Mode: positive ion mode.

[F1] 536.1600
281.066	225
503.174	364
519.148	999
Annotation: Reads as siloxane background ion. This scan alone may not settle the call. (p = 0.93). Observed at 86.6 min.

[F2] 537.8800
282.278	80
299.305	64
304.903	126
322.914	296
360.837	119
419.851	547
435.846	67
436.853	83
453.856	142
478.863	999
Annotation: Reads as inorganic or metal-containing ion. (p = 0.80). Observed at 86.6 min.

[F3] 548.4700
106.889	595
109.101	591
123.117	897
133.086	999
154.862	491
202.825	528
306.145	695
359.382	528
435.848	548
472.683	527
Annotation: Ion formula probably C34H62NO4+. This scan alone may not settle the call. Observed at 87.0 min.

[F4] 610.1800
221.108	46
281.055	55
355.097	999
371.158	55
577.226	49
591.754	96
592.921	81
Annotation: Reads as siloxane background ion. This scan alone may not settle the call. (p = 0.93). Observed at 86.7 min.

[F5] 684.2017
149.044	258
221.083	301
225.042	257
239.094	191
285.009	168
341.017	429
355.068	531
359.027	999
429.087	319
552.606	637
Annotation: Reads as siloxane background ion. (p = 0.95). Observed at 86.7 min.

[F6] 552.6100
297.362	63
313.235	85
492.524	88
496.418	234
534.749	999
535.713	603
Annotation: Ion formula probably C37H78NO+. This scan alone may not settle the call. Observed at 86.7 min.

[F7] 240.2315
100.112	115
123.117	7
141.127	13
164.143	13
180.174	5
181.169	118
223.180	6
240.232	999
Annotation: Ion formula probably C15H30NO+. Observed at 87.2 min.

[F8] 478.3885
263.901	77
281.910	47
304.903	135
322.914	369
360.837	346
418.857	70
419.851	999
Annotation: Ion formula probably C29H52NO4+. This ion alone may not settle the call. Much of the strong signal is not assigned to this ion. Observed at 86.9 min.

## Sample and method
Organism: Homo sapiens
Acquired on: LTQ Orbitrap Velos
Material: primary lung fibroblasts
Time: 36 h
Treatment: icMERS-CoV infection
Method: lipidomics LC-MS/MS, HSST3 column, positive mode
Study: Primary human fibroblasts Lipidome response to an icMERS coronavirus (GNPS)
